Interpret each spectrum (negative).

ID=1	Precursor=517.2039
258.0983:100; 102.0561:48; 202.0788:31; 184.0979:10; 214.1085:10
Ion formula probably C22H33N2O12-. Likely class: Carboxylic acids and derivatives. (p = 0.79).
Assigned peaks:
  258.0983: C11H16NO6-
  214.1085: C10H16NO4-
  184.0979: C9H14NO3-
  102.0561: C4H8NO2-

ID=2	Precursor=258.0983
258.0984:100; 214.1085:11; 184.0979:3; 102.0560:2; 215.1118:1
C11H16NO6-; most likely C11H17NO6 as [M-H]-. No structure assigned. (p = 0.86).
Assigned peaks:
  258.0984: C11H16NO6- precursor
  214.1085: C10H16NO4- (loss of CO2)
  184.0979: C9H14NO3- (loss of C2H2O3)
  102.0560: C4H8NO2-
Ranked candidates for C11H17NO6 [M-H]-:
  MSVIII-19, NC(CC1(C(=O)O)CC2OCCCC2O1)C(=O)O: 0.15
  something else: 0.85

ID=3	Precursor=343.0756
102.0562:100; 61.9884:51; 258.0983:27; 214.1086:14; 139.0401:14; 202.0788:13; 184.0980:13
Tentative formulas, best first: C17H15N2O4S-, score 0.77. Under C17H15N2O4S-: main product ions: 139.0401 C7H7O3-, 102.0562 C4H8NO2-.

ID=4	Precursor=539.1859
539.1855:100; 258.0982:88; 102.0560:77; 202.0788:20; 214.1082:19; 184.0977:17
Ion formula probably C22H32N2NaO12-. This ion alone may not settle the call. (p = 0.77).
Assigned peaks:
  539.1855: C22H32N2NaO12- precursor
  258.0982: C11H16NO6-
  214.1082: C10H16NO4-
  184.0977: C9H14NO3-
  102.0560: C4H8NO2-

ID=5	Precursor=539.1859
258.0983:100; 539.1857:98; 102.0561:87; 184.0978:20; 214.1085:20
Ion formula probably C22H32N2NaO12-. This ion alone may not settle the call. (p = 0.77).
Assigned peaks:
  539.1857: C22H32N2NaO12- precursor
  258.0983: C11H16NO6-
  214.1085: C10H16NO4-
  184.0978: C9H14NO3-
  102.0561: C4H8NO2-

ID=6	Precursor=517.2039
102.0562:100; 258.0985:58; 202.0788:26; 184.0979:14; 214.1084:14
Ion formula probably C22H33N2O12-. Likely class: Carboxylic acids and derivatives. (p = 0.79).
Assigned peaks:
  258.0985: C11H16NO6-
  214.1084: C10H16NO4-
  184.0979: C9H14NO3-
  102.0562: C4H8NO2-

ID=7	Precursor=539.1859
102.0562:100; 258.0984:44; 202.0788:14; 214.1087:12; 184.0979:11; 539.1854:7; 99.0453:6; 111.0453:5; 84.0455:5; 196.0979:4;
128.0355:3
Ion formula probably C22H32N2NaO12-. This ion alone may not settle the call. (p = 0.77).
Assigned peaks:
  539.1854: C22H32N2NaO12- precursor
  258.0984: C11H16NO6-
  214.1087: C10H16NO4-
  184.0979: C9H14NO3-
  111.0453: C6H7O2-
  102.0562: C4H8NO2-
  99.0453: C5H7O2-
  84.0455: C4H6NO-

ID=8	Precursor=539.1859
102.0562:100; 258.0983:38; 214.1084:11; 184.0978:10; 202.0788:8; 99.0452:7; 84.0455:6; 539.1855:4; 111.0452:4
Ion formula probably C22H32N2NaO12-. This ion alone may not settle the call. (p = 0.77).
Assigned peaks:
  539.1855: C22H32N2NaO12- precursor
  258.0983: C11H16NO6-
  214.1084: C10H16NO4-
  184.0978: C9H14NO3-
  111.0452: C6H7O2-
  102.0562: C4H8NO2-
  99.0452: C5H7O2-
  84.0455: C4H6NO-

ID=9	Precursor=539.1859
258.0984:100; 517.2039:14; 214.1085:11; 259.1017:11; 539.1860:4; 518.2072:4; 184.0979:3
Ion formula probably C22H32N2NaO12-. This ion alone may not settle the call. (p = 0.76).
Assigned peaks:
  539.1860: C22H32N2NaO12- precursor
  258.0984: C11H16NO6-
  214.1085: C10H16NO4-

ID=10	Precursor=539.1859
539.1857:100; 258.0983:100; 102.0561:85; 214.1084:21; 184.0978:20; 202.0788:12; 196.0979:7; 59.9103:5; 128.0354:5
Ion formula probably C22H32N2NaO12-. This ion alone may not settle the call. (p = 0.76).
Assigned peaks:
  539.1857: C22H32N2NaO12- precursor
  258.0983: C11H16NO6-
  214.1084: C10H16NO4-
  196.0979: C10H14NO3-
  184.0978: C9H14NO3-
  128.0354: C5H6NO3-
  102.0561: C4H8NO2-

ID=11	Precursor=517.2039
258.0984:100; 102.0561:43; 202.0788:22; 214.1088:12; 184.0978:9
Ion formula probably C22H33N2O12-. Likely class: Carboxylic acids and derivatives. (p = 0.79).
Assigned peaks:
  258.0984: C11H16NO6-
  214.1088: C10H16NO4-
  184.0978: C9H14NO3-
  102.0561: C4H8NO2-

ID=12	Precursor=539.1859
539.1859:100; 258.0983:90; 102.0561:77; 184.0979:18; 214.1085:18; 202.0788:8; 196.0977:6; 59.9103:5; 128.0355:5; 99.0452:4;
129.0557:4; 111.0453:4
Ion formula probably C22H32N2NaO12-. This ion alone may not settle the call. (p = 0.75).
Assigned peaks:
  539.1859: C22H32N2NaO12- precursor
  258.0983: C11H16NO6-
  214.1085: C10H16NO4-
  196.0977: C10H14NO3-
  184.0979: C9H14NO3-
  129.0557: C6H9O3-
  128.0355: C5H6NO3-
  111.0453: C6H7O2-
  102.0561: C4H8NO2-
  99.0452: C5H7O2-

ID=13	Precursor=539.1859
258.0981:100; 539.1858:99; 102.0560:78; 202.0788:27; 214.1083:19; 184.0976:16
Ion formula probably C22H32N2NaO12-. This ion alone may not settle the call. (p = 0.77).
Assigned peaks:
  539.1858: C22H32N2NaO12- precursor
  258.0981: C11H16NO6-
  214.1083: C10H16NO4-
  184.0976: C9H14NO3-
  102.0560: C4H8NO2-

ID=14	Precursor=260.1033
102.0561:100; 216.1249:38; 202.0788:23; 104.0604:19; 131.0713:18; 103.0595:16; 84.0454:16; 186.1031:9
Ion formula probably C13H14N3O3-. (p = 0.59).
Assigned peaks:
  186.1031: C11H12N3- (loss of C2H2O3)
  102.0561: C4H8NO2-
  84.0454: C4H6NO-

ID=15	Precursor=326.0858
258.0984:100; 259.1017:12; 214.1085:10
Ion formula probably C12H17NNaO8-. This ion alone may not settle the call. (p = 0.82).
Assigned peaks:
  258.0984: C11H16NO6- (loss of CHNaO2)
  214.1085: C10H16NO4-

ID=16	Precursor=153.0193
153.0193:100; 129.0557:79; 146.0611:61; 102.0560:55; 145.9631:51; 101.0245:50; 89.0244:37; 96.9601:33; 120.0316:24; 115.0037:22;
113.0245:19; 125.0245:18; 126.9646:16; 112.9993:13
C7H5O4-; most likely C7H6O4 as [M-H]-. No structure assigned. Some main peaks are unassigned, so the spectrum may be mixed.

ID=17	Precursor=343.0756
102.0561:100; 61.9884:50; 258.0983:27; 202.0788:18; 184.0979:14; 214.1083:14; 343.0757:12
Tentative formulas, best first: C17H15N2O4S-, score 0.80. Fragments with one fitting formula: 102.0561 C4H8NO2-.

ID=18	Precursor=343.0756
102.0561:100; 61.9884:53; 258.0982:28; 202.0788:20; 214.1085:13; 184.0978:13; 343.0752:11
Tentative formulas, best first: C17H15N2O4S-, score 0.81. Fragments with one fitting formula: 102.0561 C4H8NO2-.

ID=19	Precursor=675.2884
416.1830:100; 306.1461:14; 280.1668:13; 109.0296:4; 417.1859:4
Tentative formulas, best first: C32H43N4O12-, score 0.20.

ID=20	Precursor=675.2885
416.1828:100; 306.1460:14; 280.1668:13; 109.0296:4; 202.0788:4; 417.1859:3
Tentative formulas, best first: C32H43N4O12-, score 0.19.

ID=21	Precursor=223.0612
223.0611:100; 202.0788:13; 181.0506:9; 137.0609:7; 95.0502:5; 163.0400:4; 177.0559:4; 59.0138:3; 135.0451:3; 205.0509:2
Ion formula C11H11O5-; adduct and structure open. (p = 1.00).
Assigned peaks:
  223.0611: C11H11O5- precursor
  205.0509: C11H9O4- (loss of H2O)
  181.0506: C9H9O4- (loss of C2H2O)
  177.0559: C10H9O3- (loss of CH2O2)
  163.0400: C9H7O3- (loss of C2H4O2)
  137.0609: C8H9O2- (loss of C3H2O3)
  135.0451: C8H7O2- (loss of C3H4O3)
  95.0502: C6H7O-
  59.0138: C2H3O2-

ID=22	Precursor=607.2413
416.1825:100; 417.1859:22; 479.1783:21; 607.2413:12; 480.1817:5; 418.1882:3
Tentative formulas, best first: C28H36FN4O10-, score 0.49.

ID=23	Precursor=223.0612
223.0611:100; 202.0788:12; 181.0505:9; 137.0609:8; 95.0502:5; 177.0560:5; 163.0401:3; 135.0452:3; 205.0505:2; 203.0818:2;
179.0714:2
Ion formula C11H11O5-; adduct and structure open. (p = 1.00).
Assigned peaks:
  223.0611: C11H11O5- precursor
  205.0505: C11H9O4- (loss of H2O)
  181.0505: C9H9O4- (loss of C2H2O)
  179.0714: C10H11O3- (loss of CO2)
  177.0560: C10H9O3- (loss of CH2O2)
  163.0401: C9H7O3- (loss of C2H4O2)
  137.0609: C8H9O2- (loss of C3H2O3)
  135.0452: C8H7O2- (loss of C3H4O3)
  95.0502: C6H7O-

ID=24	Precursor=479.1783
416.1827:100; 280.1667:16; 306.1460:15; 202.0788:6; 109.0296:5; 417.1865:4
Tentative formulas, best first: C21H27N4O9-, score 0.39.

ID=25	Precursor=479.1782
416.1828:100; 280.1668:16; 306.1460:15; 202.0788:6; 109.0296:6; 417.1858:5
Tentative formulas, best first: C21H27N4O9-, score 0.38. Fragments with one fitting formula: 109.0296 C6H5O2-.

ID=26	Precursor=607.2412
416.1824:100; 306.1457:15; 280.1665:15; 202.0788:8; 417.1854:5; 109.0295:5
Tentative formulas, best first: C29H37F2N4O6S-, score 0.49.

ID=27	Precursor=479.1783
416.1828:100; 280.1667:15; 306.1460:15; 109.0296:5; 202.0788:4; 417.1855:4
Tentative formulas, best first: C21H27N4O9-, score 0.40. Fragments with one fitting formula: 109.0296 C6H5O2-.

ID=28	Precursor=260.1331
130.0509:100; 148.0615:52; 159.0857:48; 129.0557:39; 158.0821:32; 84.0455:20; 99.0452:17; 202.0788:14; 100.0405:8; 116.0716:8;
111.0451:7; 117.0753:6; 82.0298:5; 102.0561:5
C11H19N2O5-; most likely C11H20N2O5 as [M-H]-. No structure assigned. Likely class: Carboxylic acids and derivatives. What was isolated is the M+1 isotope of that ion. (p = 0.91).

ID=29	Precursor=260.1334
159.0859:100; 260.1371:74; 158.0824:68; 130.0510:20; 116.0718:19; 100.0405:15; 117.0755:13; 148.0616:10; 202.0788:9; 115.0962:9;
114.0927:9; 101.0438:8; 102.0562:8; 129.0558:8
C11H19N2O5-; most likely C11H20N2O5 as [M-H]-. No structure assigned. Likely class: Carboxylic acids and derivatives. What was isolated is the M+1 isotope of that ion. (p = 0.92).
